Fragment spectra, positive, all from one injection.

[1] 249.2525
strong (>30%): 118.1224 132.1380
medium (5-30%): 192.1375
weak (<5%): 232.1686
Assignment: Fragments with one fitting formula: 132.1380 C7H18NO+, 118.1224 C6H16NO+. RT = 4696 s

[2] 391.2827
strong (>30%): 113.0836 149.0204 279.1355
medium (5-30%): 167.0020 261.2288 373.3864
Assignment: Ion formula probably C24H39O4+. This scan alone may not settle the call. Much of the strong signal is not assigned to this ion. RT = 4691 s

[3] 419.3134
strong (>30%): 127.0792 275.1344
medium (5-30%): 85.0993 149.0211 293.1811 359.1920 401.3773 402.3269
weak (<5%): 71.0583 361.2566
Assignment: Ion formula probably C26H43O4+. This scan alone may not settle the call. Much of the strong signal is not assigned to this ion. RT = 4719 s

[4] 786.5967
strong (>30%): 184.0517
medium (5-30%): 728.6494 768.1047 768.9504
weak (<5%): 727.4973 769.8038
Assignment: Ion formula probably C44H85NO8P+. This scan alone may not settle the call. Estimated probability 0.68. RT = 4746 s

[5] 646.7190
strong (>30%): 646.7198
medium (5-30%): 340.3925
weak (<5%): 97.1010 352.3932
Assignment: Ion formula probably C45H92N+. Estimated probability 0.58. RT = 4699 s.
Assigned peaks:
- 646.7198: precursor
- 352.3932: C24H50N+
- 340.3925: C23H50N+
Structure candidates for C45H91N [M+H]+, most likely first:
- CCCCCCCCC=CCCCCCCCCCCCCN(C)CCCCCCCCCCCCCCCCCCCCCC (in silico), p=11%
- something else, p=89%

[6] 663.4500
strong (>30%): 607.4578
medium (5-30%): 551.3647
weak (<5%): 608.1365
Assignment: Composition C42H64O4P+; not identified further. This scan alone may not settle the call. Much of the strong signal is not assigned to this ion. RT = 4650 s

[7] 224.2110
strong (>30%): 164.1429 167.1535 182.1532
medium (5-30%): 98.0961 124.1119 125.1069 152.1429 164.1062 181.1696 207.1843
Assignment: Ion C13H26N3+, likely [M+H]+ of C13H25N3; structure open. Estimated probability 0.87. RT = 4716 s.
Assigned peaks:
- 207.1843: C13H23N2+ loss of NH3
- 181.1696: C11H21N2+ loss of C2H5N
- 167.1535: C10H19N2+ loss of C3H7N
- 164.1429: C11H18N+ loss of C2H8N2
- 152.1429: C10H18N+ loss of C3H8N2
- 125.1069: C7H13N2+ loss of C6H13N
- 124.1119: C8H14N+ loss of C5H12N2
- 98.0961: C6H12N+ loss of C7H14N2
Structure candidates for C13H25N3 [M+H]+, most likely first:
- CC(C)C1N2CC3(C)CN1CC(C)(C2)C3N, p=11%
- something else, p=89%

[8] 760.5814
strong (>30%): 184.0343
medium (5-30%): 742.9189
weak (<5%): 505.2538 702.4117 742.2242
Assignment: Ion formula probably C42H83NO8P+. This scan alone may not settle the call. RT = 4693 s

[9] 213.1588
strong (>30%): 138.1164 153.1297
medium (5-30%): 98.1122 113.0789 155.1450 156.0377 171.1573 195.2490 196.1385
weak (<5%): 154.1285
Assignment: Ion formula probably C11H21N2O2+. Much of the strong signal is not assigned to this ion. RT = 4692 s

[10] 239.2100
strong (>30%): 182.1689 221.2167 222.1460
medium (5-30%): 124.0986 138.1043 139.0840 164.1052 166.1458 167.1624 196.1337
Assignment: Composition C14H27N2O+; not identified further. This scan alone may not settle the call. Much of the strong signal is not assigned to this ion. RT = 4691 s

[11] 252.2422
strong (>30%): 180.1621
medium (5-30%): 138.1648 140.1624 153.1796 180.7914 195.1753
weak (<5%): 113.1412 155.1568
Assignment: Ion C15H30N3+, likely [M+H]+ of C15H29N3; structure open. This scan alone may not settle the call. Estimated probability 0.91. RT = 4723 s

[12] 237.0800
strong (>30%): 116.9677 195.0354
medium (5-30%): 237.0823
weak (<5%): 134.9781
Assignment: Reads as calcium adduct ion (CaC8H21O3S+). Estimated probability 0.93. RT = 4737 s

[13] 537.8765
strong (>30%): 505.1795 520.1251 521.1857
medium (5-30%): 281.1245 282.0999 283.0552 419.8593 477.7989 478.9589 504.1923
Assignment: Likely inorganic or metal-containing ion. This scan alone may not settle the call. Estimated probability 0.78. RT = 4665 s

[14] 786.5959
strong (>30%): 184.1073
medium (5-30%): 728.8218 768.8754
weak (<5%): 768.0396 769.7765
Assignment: Ion formula probably C44H85NO8P+. This scan alone may not settle the call. Much of the strong signal is not assigned to this ion. RT = 4679 s

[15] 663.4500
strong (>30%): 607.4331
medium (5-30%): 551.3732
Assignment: Composition C42H64O4P+; not identified further. This scan alone may not settle the call. RT = 4711 s

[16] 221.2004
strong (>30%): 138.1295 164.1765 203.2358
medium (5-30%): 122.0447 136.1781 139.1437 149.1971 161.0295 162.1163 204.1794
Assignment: Composition C14H25N2+; not identified further. Another ion of the same compound would help confirm this. Much of the strong signal is not assigned to this ion. RT = 4755 s

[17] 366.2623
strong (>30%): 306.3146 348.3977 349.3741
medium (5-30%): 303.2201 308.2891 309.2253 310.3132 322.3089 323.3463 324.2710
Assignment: Ion formula probably C21H36NO4+. This scan alone may not settle the call. Much of the strong signal is not assigned to this ion. RT = 4637 s

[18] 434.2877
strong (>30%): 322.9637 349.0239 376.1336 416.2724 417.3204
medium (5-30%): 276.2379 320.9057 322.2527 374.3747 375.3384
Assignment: Ion formula probably C25H40NO5+. Much of the strong signal is not assigned to this ion. RT = 4748 s

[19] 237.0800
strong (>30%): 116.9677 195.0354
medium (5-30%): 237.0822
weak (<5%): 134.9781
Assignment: Reads as calcium adduct ion (CaC8H21O3S+). Estimated probability 0.93. RT = 4675 s

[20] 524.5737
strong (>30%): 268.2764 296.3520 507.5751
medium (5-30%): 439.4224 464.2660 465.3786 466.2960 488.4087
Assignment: Ion formula probably C35H74NO+. Estimated probability 0.86. RT = 4715 s

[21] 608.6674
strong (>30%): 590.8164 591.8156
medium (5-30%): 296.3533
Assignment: Ion formula probably C41H86NO+. RT = 4655 s

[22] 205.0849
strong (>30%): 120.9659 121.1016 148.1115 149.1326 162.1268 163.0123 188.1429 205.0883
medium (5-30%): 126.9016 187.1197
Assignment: Ion formula probably C12H13O3+. This scan alone may not settle the call. RT = 4695 s

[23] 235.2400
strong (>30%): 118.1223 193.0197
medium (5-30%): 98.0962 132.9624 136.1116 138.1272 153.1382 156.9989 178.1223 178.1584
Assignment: Possibly a dimer of the ion at 118.1223. RT = 4658 s

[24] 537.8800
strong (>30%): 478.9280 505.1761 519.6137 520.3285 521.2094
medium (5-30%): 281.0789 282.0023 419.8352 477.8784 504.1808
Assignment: Likely inorganic or metal-containing ion. This scan alone may not settle the call. Estimated probability 0.77. RT = 4725 s

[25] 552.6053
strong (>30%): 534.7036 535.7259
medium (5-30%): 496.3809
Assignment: Ion formula probably C37H78NO+. RT = 4739 s

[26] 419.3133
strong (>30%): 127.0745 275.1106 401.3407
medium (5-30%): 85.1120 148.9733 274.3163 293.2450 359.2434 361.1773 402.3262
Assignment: Ion formula probably C26H43O4+. This scan alone may not settle the call. Much of the strong signal is not assigned to this ion. RT = 4658 s

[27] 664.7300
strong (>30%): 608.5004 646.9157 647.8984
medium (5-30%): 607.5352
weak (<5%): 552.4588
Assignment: Likely inorganic or metal-containing ion. Estimated probability 0.65. RT = 4640 s

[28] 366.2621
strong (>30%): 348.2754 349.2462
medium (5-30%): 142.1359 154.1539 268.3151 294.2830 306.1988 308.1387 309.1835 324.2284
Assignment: Ion formula probably C21H36NO4+. Much of the strong signal is not assigned to this ion. RT = 4697 s

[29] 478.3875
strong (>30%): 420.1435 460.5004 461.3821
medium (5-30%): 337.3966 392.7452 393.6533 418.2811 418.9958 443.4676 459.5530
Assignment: Ion formula probably C29H52NO4+. RT = 4694 s

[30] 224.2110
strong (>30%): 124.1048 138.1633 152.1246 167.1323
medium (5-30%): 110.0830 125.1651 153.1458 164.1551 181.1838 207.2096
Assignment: Composition C13H26N3+; not identified further. This scan alone may not settle the call. Much of the strong signal is not assigned to this ion. RT = 4655 s

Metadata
Species: Homo sapiens
Mass spectrometer: LTQ Orbitrap Velos
This injection: treatment: icMERS-CoV infection; material: primary human airway epithelial cells; time: 24 h; method: lipidomics LC-MS/MS positive mode, HSS T3 column, LTQ Orbitrap Velos
Project: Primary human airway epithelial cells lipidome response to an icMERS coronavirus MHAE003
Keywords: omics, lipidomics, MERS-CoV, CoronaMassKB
